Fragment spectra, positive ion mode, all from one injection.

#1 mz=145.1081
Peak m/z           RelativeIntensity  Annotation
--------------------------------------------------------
86.0600            9999               C4H8NO+ (piece *CCCC(N)=O)
100.1118           163
103.0865           118
111.0551           120
128.0816           3091               C5H10N3O+ loss of NH3
145.1080           2610               C5H13N4O+ precursor
-> Likely 4-guanidinobutanamide, NC(=O)CCCN=C(N)N (C5H12N4O, [M+H]+). Likely class: Carboxylic acids and derivatives. Estimated probability 0.86. Observed at 19 s.
Possible structures for C5H12N4O [M+H]+ (probability): 4-guanidinobutanamide, NC(=O)CCCN=C(N)N (86%); 4-(hydrazinylmethylideneamino)butanamide, NN=CNCCCC(N)=O (4%); something else (10%)

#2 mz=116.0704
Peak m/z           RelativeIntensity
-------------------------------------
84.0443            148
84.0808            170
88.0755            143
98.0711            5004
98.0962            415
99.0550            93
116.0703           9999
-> Ion formula C5H10NO2+; adduct and structure open. Observed at 19 s.

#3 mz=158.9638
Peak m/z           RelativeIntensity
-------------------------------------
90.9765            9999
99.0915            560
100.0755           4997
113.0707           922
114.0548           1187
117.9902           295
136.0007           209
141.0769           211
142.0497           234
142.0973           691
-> Formula: undetermined. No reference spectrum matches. Observed at 19 s.

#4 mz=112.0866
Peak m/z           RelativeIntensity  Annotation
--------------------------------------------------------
83.0604            662                C4H7N2+ loss of CH3N
84.0445            298
84.0559            232
84.0638            171
84.0807            181
95.0602            9999               C5H7N2+ loss of NH3
96.0442            696
102.0219           330
107.0007           657
112.0868           8647               C5H10N3+ precursor
-> Likely Histamine, NCCc1c[nH]cn1 (C5H9N3, [M+H]+). Estimated probability 0.81. Observed at 21 s.
Possible structures for C5H9N3 [M+H]+ (probability): Histamine, NCCc1c[nH]cn1 (81%); something else (19%)

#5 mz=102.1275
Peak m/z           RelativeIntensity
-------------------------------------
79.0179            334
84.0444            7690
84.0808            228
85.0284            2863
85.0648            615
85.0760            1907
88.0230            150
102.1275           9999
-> Ion formula probably C6H16N+. Observed at 21 s.

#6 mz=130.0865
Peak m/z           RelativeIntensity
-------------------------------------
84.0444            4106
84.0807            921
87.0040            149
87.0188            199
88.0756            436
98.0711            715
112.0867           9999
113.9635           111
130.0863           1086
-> C6H12NO2+; most likely C6H11NO2 as [M+H]+. No structure assigned. Observed at 21 s.

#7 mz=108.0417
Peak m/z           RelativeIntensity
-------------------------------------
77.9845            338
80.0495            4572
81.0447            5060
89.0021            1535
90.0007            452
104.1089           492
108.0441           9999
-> Formula: undetermined. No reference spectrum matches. Observed at 22 s.

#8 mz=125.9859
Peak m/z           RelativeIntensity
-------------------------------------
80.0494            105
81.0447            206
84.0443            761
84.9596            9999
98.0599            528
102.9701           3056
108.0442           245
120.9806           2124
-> Likely calcium adduct ion: CaC3H4NO2+. Estimated probability 0.65. Observed at 22 s.

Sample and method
Source: Homo sapiens
MS platform: Q Exactive
Preparation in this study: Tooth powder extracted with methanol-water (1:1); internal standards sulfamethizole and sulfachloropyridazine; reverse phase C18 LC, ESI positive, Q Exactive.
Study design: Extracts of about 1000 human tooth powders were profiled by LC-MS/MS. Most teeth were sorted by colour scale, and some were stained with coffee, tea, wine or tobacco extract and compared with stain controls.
Clinical group: no disease reported
Method: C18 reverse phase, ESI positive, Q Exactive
Material: tooth powder
Extract: methanol-water (1:1)
Title: phase2 1000 teeth
